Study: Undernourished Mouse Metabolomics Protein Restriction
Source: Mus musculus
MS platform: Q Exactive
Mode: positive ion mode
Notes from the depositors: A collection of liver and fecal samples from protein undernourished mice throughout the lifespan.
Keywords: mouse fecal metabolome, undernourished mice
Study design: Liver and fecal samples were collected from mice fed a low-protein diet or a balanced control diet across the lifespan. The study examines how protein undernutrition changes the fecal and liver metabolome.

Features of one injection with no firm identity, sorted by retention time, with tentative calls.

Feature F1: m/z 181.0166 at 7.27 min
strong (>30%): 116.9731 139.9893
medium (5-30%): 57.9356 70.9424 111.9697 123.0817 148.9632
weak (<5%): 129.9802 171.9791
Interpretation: Reads as inorganic or metal-containing ion. Confidence 0.80.

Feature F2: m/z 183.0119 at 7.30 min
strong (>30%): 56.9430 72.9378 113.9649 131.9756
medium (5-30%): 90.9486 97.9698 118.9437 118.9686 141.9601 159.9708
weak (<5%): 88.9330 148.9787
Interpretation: Reads as inorganic or metal-containing ion. Confidence 0.80.

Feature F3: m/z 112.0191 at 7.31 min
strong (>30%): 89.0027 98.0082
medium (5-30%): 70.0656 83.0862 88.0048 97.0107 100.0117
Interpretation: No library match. No formula scored well.

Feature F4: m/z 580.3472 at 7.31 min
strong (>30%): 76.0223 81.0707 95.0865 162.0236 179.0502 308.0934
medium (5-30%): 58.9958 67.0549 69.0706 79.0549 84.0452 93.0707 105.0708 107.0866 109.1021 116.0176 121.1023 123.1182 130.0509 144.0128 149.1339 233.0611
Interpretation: Tentative composition C30H50N3O6S+. This scan alone may not settle the call. Confidence 0.85.
Annotated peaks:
162.0236: C5H8NO3S+
149.1339: C11H17+
144.0128: C5H6NO2S+
130.0509: C5H8NO3+
123.1182: C9H15+
121.1023: C9H13+
116.0176: C4H6NOS+
109.1021: C8H13+
107.0866: C8H11+
105.0708: C8H9+
95.0865: C7H11+
93.0707: C7H9+
84.0452: C4H6NO+
81.0707: C6H9+
79.0549: C6H7+
76.0223: C2H6NS+
69.0706: C5H9+
67.0549: C5H7+
58.9958: C2H3S+

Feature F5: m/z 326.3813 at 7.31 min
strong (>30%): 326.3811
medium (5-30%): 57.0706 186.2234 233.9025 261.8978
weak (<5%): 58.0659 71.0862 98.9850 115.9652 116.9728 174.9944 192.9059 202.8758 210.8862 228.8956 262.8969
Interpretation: [M]+ of C22H48N; a weak lead is Didecyl-dimethylammonium, CCCCCCCCCC[N+](C)(C)CCCCCCCCCC or something close to it.

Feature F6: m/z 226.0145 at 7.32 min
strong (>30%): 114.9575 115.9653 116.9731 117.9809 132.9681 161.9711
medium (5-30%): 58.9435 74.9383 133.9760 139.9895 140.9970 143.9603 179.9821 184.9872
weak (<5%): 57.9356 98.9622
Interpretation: Reads as inorganic or metal-containing ion. Confidence 0.80.

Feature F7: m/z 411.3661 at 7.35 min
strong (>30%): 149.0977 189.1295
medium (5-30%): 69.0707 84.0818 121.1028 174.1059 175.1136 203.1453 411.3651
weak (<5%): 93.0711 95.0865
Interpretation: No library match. No formula scored well. Low-mass fragments fit 121.1028 C9H13+, 84.0818 C5H10N+, 69.0707 C5H9+.

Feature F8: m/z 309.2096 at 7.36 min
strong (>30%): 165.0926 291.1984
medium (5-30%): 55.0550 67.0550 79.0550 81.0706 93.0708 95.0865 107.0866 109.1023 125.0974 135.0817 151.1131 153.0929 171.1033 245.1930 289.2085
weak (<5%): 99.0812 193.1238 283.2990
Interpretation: C18H29O4+; most likely C18H28O4 as [M+H]+. No structure assigned. This scan alone may not settle the call. Confidence 0.82.
Annotated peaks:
291.1984: C18H27O3+ (loss of H2O)
245.1930: C17H25O+ (loss of CH2O2 + H2O)
193.1238: C12H17O2+ (loss of C6H12O2)
171.1033: C9H15O3+ (loss of C9H14O)
165.0926: C10H13O2+ (loss of C8H16O2)
153.0929: C9H13O2+ (loss of C9H16O2)
151.1131: C10H15O+ (loss of C8H14O3)
135.0817: C9H11O+ (loss of C9H18O3)
125.0974: C8H13O+ (loss of C10H16O3)
109.1023: C8H13+
107.0866: C8H11+
99.0812: C6H11O+
95.0865: C7H11+
93.0708: C7H9+
81.0706: C6H9+
79.0550: C6H7+
67.0550: C5H7+
55.0550: C4H7+

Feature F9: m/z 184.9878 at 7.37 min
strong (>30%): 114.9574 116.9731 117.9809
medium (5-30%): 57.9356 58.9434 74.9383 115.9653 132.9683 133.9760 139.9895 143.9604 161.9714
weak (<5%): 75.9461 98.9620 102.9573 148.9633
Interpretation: Reads as inorganic or metal-containing ion. Confidence 0.80.

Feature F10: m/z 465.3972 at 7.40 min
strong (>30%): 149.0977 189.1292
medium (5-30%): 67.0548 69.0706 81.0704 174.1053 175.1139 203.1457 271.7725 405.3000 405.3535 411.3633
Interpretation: C29H53O4+; most likely C29H52O4 as [M+H]+. No structure assigned. This scan alone may not settle the call. Confidence 0.71.
Annotated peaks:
411.3633: C29H47O+ (loss of 3 H2O)
203.1457: C14H19O+
189.1292: C13H17O+
175.1139: C12H15O+
149.0977: C10H13O+
81.0704: C6H9+
69.0706: C5H9+
67.0548: C5H7+

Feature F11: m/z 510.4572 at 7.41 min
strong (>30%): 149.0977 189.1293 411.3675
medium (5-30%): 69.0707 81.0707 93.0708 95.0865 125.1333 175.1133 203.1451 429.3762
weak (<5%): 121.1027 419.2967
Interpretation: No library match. Candidate ion formulas, none certain: C31H60NO4+, score 0.31. Low-mass fragments fit 125.1333 C9H17+, 95.0865 C7H11+, 93.0708 C7H9+, 81.0707 C6H9+, 69.0707 C5H9+.

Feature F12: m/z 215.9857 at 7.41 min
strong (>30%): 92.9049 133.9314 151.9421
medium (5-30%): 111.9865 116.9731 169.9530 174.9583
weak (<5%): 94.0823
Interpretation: Reads as inorganic or metal-containing ion. Confidence 0.80.

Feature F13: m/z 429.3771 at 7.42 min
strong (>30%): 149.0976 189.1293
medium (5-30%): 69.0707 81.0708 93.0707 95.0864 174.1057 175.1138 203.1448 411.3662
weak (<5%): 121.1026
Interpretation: Tentative composition C29H49O2+. This scan alone may not settle the call. Confidence 0.89.
Annotated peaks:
411.3662: C29H47O+ (loss of H2O)
203.1448: C14H19O+
189.1293: C13H17O+
175.1138: C12H15O+
149.0976: C10H13O+
121.1026: C9H13+
95.0864: C7H11+
93.0707: C7H9+
81.0708: C6H9+
69.0707: C5H9+
Structure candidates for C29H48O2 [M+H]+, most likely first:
CC(C)=CCCC(C)CCCC(C)CCCC1(C)CCc2c(C)c(O)c(C)c(C)c2O1: 8%
Cc1cc(C)c2c(c1C)OC(C)(CCCC(C)CCCC(C)CCCC1(C)CO1)CC2 (in silico): 5%
Cc1cc(C)c2c(c1C)OC(C)(CCCC(C)CCCC(C)CCCC(C)C=O)CC2 (in silico): 3%
other: 84%

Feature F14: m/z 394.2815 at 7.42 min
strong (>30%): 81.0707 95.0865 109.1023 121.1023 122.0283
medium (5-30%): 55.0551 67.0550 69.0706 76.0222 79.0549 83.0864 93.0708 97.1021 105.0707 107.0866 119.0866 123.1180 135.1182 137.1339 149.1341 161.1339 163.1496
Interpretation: Tentatively S-geranylgeranyl-cysteine, CC(C)=CCCC(C)=CCCC(C)=CCCC(C)=CCSCC(N)C(=O)O (C23H39NO2S, [M+H]+). Confidence 0.59.
Annotated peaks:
163.1496: C12H19+
161.1339: C12H17+
149.1341: C11H17+
137.1339: C10H17+
135.1182: C10H15+
123.1180: C9H15+
122.0283: C3H8NO2S+
121.1023: C9H13+
119.0866: C9H11+
109.1023: C8H13+
107.0866: C8H11+
105.0707: C8H9+
97.1021: C7H13+
95.0865: C7H11+
93.0708: C7H9+
83.0864: C6H11+
81.0707: C6H9+
79.0549: C6H7+
76.0222: C2H6NS+
69.0706: C5H9+
67.0550: C5H7+
55.0551: C4H7+
Structure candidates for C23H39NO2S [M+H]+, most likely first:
S-geranylgeranyl-cysteine, CC(C)=CCCC(C)=CCCC(C)=CCCC(C)=CCSCC(N)C(=O)O: 59%
CC(C)=CCCC(C)=CCC(C=C(C)CCC=C(C)C)SCC(N)C(=O)O: 6%
CC(C)=CCCC(C)=CCCC(C)=CCCC(C)=CCNC(CS)C(=O)O: 5%
CC(C)=CCCC(C)=CCCC(C)=CCCC(C)=CCOC(=O)C(N)CS: 3%
other: 27%

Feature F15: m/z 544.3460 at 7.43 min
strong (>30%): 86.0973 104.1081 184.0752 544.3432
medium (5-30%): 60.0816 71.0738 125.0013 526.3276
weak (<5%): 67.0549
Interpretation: Tentatively the lipid LPC 20:4 (C28H50NO7P, [M+H]+). Confidence 0.62.
Annotated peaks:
544.3432: precursor
526.3276: C28H49NO6P+ (loss of H2O)
125.0013: C2H6O4P+
104.1081: C5H14NO+
86.0973: C5H12N+
67.0549: C5H7+
60.0816: C3H10N+

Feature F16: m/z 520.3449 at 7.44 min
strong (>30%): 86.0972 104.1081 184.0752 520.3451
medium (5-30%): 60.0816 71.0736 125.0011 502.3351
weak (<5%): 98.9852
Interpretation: C26H51NO7P+; most likely C26H51NO7P as [M]+. No structure assigned. This scan alone may not settle the call. Confidence 0.75.
Annotated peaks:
520.3451: precursor
502.3351: C26H49NO6P+ (loss of H2O)
125.0011: C2H6O4P+
104.1081: C5H14NO+
98.9852: H4O4P+
86.0972: C5H12N+
60.0816: C3H10N+

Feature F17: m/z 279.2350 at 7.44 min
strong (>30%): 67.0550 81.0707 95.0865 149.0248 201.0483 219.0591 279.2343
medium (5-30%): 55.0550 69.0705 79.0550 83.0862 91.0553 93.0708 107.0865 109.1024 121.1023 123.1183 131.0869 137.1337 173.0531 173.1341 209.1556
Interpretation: Composition C18H31O2+; not identified further. Likely class: Fatty Acyls. This scan alone may not settle the call. Confidence 0.95.
Annotated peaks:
279.2343: precursor
209.1556: C13H21O2+ (loss of C5H10)
137.1337: C10H17+ (loss of C8H14O2)
131.0869: C10H11+ (loss of C8H20O2)
123.1183: C9H15+ (loss of C9H16O2)
121.1023: C9H13+ (loss of C9H18O2)
109.1024: C8H13+ (loss of C10H18O2)
107.0865: C8H11+ (loss of C10H20O2)
95.0865: C7H11+ (loss of C11H20O2)
93.0708: C7H9+ (loss of C11H22O2)
91.0553: C7H7+ (loss of C11H24O2)
83.0862: C6H11+ (loss of C12H20O2)
81.0707: C6H9+ (loss of C12H22O2)
79.0550: C6H7+
69.0705: C5H9+
67.0550: C5H7+
55.0550: C4H7+

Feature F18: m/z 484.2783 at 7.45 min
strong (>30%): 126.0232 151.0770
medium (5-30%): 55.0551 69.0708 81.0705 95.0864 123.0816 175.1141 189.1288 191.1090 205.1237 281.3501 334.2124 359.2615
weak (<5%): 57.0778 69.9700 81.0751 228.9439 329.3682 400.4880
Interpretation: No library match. Candidate ion formulas, none certain: C25H43NO6P+, score 0.08. Low-mass fragments fit 95.0864 C7H11+, 81.0705 C6H9+, 69.0708 C5H9+, 55.0551 C4H7+.

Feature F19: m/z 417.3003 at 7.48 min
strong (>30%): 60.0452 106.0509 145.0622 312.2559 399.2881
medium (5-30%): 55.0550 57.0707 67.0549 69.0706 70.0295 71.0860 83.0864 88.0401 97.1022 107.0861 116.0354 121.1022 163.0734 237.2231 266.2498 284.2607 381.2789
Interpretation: C21H41N2O6+; most likely C21H40N2O6 as [M+H]+. No structure assigned. This scan alone may not settle the call. Confidence 0.84.
Annotated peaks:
399.2881: C21H39N2O5+ (loss of H2O)
381.2789: C21H37N2O4+ (loss of 2 H2O)
312.2559: C18H34NO3+ (loss of C3H7NO3)
284.2607: C17H34NO2+ (loss of C4H7NO4)
266.2498: C17H32NO+ (loss of C4H9NO5)
237.2231: C16H29O+ (loss of C5H12N2O5)
163.0734: C5H11N2O4+
145.0622: C5H9N2O3+
121.1022: C9H13+
116.0354: C4H6NO3+
107.0861: C8H11+
106.0509: C3H8NO3+
97.1022: C7H13+
88.0401: C3H6NO2+
83.0864: C6H11+
71.0860: C5H11+
70.0295: C3H4NO+
69.0706: C5H9+
67.0549: C5H7+
60.0452: C2H6NO+
57.0707: C4H9+
55.0550: C4H7+
Structure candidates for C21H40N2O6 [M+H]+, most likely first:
CCCCCCCCCCCCCC(O)CC(=O)NCC(=O)NC(CO)C(=O)O (in silico): 12%
CC(C)CCCCCCCCCCC(O)CC(=O)NCC(=O)NC(CO)C(=O)O (in silico): 5%
other: 83%

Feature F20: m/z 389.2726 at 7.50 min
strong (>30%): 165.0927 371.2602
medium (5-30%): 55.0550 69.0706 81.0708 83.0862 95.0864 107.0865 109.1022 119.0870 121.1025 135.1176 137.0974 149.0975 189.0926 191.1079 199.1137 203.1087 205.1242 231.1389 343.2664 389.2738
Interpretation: C24H37O4+; most likely C24H36O4 as [M+H]+. No structure assigned. This scan alone may not settle the call. Confidence 0.82.
Annotated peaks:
389.2738: precursor
371.2602: C24H35O3+ (loss of H2O)
343.2664: C23H35O2+ (loss of CH2O2)
231.1389: C15H19O2+ (loss of C9H18O2)
205.1242: C13H17O2+ (loss of C11H20O2)
203.1087: C13H15O2+ (loss of C11H22O2)
199.1137: C14H15O+ (loss of C10H22O3)
191.1079: C12H15O2+ (loss of C12H22O2)
189.0926: C12H13O2+
165.0927: C10H13O2+
149.0975: C10H13O+
137.0974: C9H13O+
135.1176: C10H15+
121.1025: C9H13+
119.0870: C9H11+
109.1022: C8H13+
107.0865: C8H11+
95.0864: C7H11+
83.0862: C6H11+
81.0708: C6H9+
69.0706: C5H9+
55.0550: C4H7+
Structure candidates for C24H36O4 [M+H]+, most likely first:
CC(=CCCC(C)CCCC1(C)CCc2c(C)c(O)c(C)c(C)c2O1)C(=O)O (in silico): 13%
other: 87%

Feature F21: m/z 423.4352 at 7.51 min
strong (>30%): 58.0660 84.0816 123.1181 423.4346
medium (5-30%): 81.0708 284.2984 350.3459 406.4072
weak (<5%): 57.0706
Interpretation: [M+H]+ of C27H54N2O; a weak lead is N-(2,2,6,6-tetramethylpiperidin-4-yl)octadecanamide, CCCCCCCCCCCCCCCCCC(=O)NC1CC(C)(C)NC(C)(C)C1 or something close to it. This scan alone may not settle the call. Confidence 0.66.
Annotated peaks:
423.4346: precursor
406.4072: C27H52NO+ (loss of NH3)
350.3459: C23H44NO+ (loss of C4H11N)
284.2984: C18H38NO+ (loss of C9H17N)
123.1181: C9H15+
84.0816: C5H10N+
81.0708: C6H9+
58.0660: C3H8N+
57.0706: C4H9+
Structure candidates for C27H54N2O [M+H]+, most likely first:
N-(2,2,6,6-tetramethylpiperidin-4-yl)octadecanamide, CCCCCCCCCCCCCCCCCC(=O)NC1CC(C)(C)NC(C)(C)C1: 66%
other: 34%

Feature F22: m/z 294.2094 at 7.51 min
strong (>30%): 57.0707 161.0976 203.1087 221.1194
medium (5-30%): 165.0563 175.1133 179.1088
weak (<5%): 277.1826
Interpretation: Composition C17H28NO3+; not identified further. This scan alone may not settle the call. Confidence 0.90.
Annotated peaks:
277.1826: C17H25O3+ (loss of NH3)
221.1194: C13H17O3+ (loss of C4H11N)
179.1088: C11H15O2+ (loss of C6H13NO)
175.1133: C12H15O+ (loss of C5H13NO2)
165.0563: C9H9O3+ (loss of C8H19N)
161.0976: C11H13O+ (loss of C6H15NO2)
57.0707: C4H9+
